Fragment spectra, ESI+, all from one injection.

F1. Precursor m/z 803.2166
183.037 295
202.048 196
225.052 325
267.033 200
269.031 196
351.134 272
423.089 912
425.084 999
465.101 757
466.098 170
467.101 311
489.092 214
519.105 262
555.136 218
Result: Tentative composition C35H45Cl2N2O15+. tR 331 s.
Possible structures for C35H44Cl2N2O15 [M+H]+ (probability): 43% CC(Cl)=CC(Cl)=CC=CC=CC=CC=CC(O)=C1C(=O)C(CC(N)=O)N(C2OCC(O)C(O)C2OC2OCC(OC3OC(C)C(O)C3O)C(O)C2O)C1=O; 57% none of these

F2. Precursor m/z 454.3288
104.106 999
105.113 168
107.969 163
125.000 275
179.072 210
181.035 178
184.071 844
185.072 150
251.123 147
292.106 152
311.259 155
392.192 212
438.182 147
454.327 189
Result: The ion is C22H49NO6P+. This scan alone may not settle the call. tR 350 s.

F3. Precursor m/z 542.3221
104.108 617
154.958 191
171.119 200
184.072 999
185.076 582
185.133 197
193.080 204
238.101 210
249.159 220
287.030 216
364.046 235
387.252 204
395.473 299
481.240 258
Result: Tentative composition C28H49NO7P+. tR 351 s.

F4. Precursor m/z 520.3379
104.108 229 C5H14NO+
109.098 87
128.993 115 CH6O5P+
184.074 999
185.076 197
245.046 87
303.994 93
365.186 90
369.319 100
459.251 139
477.294 410 C24H46O7P+
503.327 103
518.301 123
518.336 121
Result: Tentative composition C26H51NO7P+. Likely class: Glycerophospholipids. tR 364 s.

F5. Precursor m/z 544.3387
104.107 436 C5H14NO+
105.112 75
125.001 60 C2H6O4P+
133.098 49
184.073 999 C5H15NO4P+
185.073 79
186.081 49
231.103 54 C14H15O3+
258.108 62 C8H21NO6P+
395.487 58
396.233 54
478.100 50
526.332 98 C28H49NO6P+
544.341 118 C28H51NO7P+ (precursor)
Result: Tentatively the lipid LPC 20:4 (C28H50NO7P, [M+H]+). tR 366 s.

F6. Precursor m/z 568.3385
86.107 128
104.107 761 C5H14NO+
146.983 104 C4H4O4P+
166.065 137 C12H8N+
184.071 999 C5H15NO4P+
185.069 113
203.178 150 C15H23+
373.139 111 C17H26O7P+
499.358 106
507.249 385
508.256 179
550.321 141
566.326 155
568.339 234 C30H51NO7P+ (precursor)
Result: Likely the lipid LPC 22:6 (C30H50NO7P, [M+H]+). tR 366 s.

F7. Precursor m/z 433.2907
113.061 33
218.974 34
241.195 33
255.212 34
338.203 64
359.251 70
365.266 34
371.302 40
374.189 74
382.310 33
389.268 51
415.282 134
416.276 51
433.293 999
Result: The ion is C24H42NaO5+. May be an in-source fragment. tR 376 s.

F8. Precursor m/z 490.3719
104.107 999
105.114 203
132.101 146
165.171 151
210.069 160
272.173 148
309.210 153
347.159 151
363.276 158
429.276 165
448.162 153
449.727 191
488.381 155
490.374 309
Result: Tentative composition C26H52NO7+. This scan alone may not settle the call. Some main peaks are unassigned, so the spectrum may be mixed. tR 384 s.

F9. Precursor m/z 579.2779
112.117 102
137.021 102 C5H6NaO3+
169.054 106 C5H13O4S+
230.996 99
238.913 125
243.158 96
249.004 151
250.997 118
304.022 122
341.046 198
353.266 999
354.271 163
482.764 106
579.283 146 C25H48NaO11S+ (precursor)
Result: Tentatively the lipid SQMG 16:0 (C25H48O11S, [M+Na]+). This scan alone may not settle the call. tR 385 s.

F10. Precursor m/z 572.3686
98.985 214 H4O4P+
104.107 442 C5H14NO+
132.984 103
133.098 119
142.933 105
162.918 107
163.055 130 C13H7+
184.073 999
184.114 117 C13H14N+
220.937 117
258.105 117
261.034 234
342.208 117
504.182 107
Result: Tentative composition C30H55NO7P+. tR 390 s.

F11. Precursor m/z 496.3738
104.108 999 C5H14NO+
111.016 120
116.028 98
125.002 258
158.963 111
164.152 106
168.081 198
184.072 690 C5H15NO4P+
328.851 100
365.060 120
378.684 102
438.246 107
462.251 118
496.378 353 C25H55NO6P+ (precursor)
Result: Tentatively the lipid LPC O-17:0 (C25H54NO6P, [M+H]+). tR 392 s.

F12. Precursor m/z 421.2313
120.969 176 C2H2O4P+
132.056 176
137.095 201 C9H13O+
141.087 195 C6H14NaO2+
146.980 668 C2H5NaO4P+
159.118 176 C12H15+
171.118 274 C13H15+
203.044 372
221.053 323
241.198 326
321.144 999 C12H27NaO6P+
322.160 261
419.317 233
421.230 573 C18H39NaO7P+ (precursor)
Result: Tentatively Tri(butoxyethyl)phosphate, CCCCOCCOP(=O)(OCCOCCCC)OCCOCCCC (C18H39O7P, [M+Na]+). tR 393 s.
Possible structures for C18H39O7P [M+Na]+ (probability): 63% Tri(butoxyethyl)phosphate, CCCCOCCOP(=O)(OCCOCCCC)OCCOCCCC; 37% none of these

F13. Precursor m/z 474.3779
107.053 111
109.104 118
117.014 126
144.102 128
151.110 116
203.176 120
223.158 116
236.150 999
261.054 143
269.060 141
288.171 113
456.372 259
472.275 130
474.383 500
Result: Tentative composition C26H52NO6+. tR 396 s.

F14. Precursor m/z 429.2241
131.088 53
163.149 48 C12H19+
169.015 56 C7H5O5+
215.089 52
226.186 48
233.113 50 C12H18NaO3+
293.148 88 C18H22NaO2+
299.155 52
363.191 97
369.203 375 C21H30NaO4+
370.210 106
371.221 48
427.294 95
429.224 999 C23H34NaO6+ (precursor)
Result: Tentative composition C23H34NaO6+. tR 401 s.

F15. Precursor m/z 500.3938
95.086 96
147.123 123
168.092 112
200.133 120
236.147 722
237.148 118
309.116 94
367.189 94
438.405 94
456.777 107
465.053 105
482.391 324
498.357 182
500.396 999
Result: Tentative composition C28H54NO6+. tR 404 s.

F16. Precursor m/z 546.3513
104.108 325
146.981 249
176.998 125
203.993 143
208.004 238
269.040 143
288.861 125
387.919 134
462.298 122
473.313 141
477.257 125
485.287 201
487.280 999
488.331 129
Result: Tentatively the lipid LPC 18:0 or its isomer PC O-18:0 (C26H54NO7P, [M+Na]+). tR 409 s.

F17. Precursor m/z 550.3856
104.108 314 C5H14NO+
184.071 999 C5H15NO4P+
210.918 124
221.058 122
230.033 126
249.158 118 C12H26O3P+
308.193 111
325.202 134
443.247 116
491.196 116
532.398 149
547.326 268
548.324 307
550.392 159
Result: Tentative composition C28H57NO7P+. tR 416 s.

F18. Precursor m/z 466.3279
163.152 118
174.132 127
294.315 999 C20H40N+
295.319 225
307.149 112
312.325 264 C20H42NO+
319.176 116
392.306 112
401.236 125
411.254 122
448.323 262 C23H47NO5P+
450.233 142
463.321 206
464.303 120
Result: Tentative composition C23H49NO6P+. tR 416 s.

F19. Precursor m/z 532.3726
104.109 203
120.961 51
123.038 50
146.984 73 C4H4O4P+
262.920 62
288.039 54
350.888 54
406.845 55
445.259 54
473.302 999 C23H47NaO6P+
474.306 187
475.305 64
492.423 62
532.380 70
Result: Tentatively the lipid LPC O-18:0 (C26H56NO6P, [M+Na]+). tR 418 s.

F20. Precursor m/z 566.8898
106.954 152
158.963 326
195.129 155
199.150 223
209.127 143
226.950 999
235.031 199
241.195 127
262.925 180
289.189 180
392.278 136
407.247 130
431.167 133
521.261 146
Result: Reads as salt cluster ion (C8O8F12Na5+). This scan alone may not settle the call. tR 510 s.

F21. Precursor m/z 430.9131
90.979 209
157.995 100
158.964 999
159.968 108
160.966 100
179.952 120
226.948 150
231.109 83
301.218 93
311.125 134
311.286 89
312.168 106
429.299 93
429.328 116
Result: Likely inorganic or metal-containing ion. tR 533 s.

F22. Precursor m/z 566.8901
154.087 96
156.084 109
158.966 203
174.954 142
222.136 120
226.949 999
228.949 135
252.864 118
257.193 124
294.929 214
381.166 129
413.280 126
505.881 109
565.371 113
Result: Likely inorganic or metal-containing ion. This scan alone may not settle the call. tR 543 s.

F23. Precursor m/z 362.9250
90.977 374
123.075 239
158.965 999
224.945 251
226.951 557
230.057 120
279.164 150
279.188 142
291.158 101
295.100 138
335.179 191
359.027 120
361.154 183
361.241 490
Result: Likely inorganic or metal-containing ion. This scan alone may not settle the call. tR 547 s.

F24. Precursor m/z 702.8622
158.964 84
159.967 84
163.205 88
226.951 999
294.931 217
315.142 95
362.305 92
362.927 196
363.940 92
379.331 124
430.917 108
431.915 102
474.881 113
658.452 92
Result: Reads as salt cluster ion (C7H14O21P2Na9+). This scan alone may not settle the call. tR 549 s.

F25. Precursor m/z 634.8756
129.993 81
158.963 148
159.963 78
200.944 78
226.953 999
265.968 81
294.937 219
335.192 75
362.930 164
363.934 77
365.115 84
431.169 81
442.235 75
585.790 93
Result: Likely inorganic or metal-containing ion. This scan alone may not settle the call. tR 550 s.

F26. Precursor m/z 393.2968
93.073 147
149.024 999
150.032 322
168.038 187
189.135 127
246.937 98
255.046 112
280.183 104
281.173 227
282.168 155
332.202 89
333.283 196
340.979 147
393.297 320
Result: Tentative composition C22H42NaO4+. tR 553 s.

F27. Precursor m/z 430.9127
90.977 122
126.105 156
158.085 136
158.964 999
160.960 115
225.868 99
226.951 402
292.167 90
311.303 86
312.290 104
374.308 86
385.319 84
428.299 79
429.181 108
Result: Likely inorganic or metal-containing ion. This scan alone may not settle the call. tR 567 s.

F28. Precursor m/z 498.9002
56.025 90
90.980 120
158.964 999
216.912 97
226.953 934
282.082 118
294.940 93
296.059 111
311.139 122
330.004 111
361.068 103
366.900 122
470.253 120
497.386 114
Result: Likely inorganic or metal-containing ion. This scan alone may not settle the call. tR 571 s.

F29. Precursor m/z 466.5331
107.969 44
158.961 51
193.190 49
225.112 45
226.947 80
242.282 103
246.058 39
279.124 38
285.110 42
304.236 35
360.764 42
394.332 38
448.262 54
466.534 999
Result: Tentative composition C32H68N+. This scan alone may not settle the call. tR 578 s.

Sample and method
Organism listed for the study: Scleractinia
Instrument: maXis
Study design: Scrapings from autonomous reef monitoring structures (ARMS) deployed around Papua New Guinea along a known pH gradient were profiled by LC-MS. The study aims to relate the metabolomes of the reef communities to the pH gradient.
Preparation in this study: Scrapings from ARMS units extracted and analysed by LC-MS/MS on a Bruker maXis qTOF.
This injection: material: ARMS unit scrapings; method: maXis qTOF LC-MS; setting: coral reef with pH gradient, Papua New Guinea
Dataset: Papua New Guinea pH gradient ARMS
Keywords: marine, coral, ARMS
MassIVE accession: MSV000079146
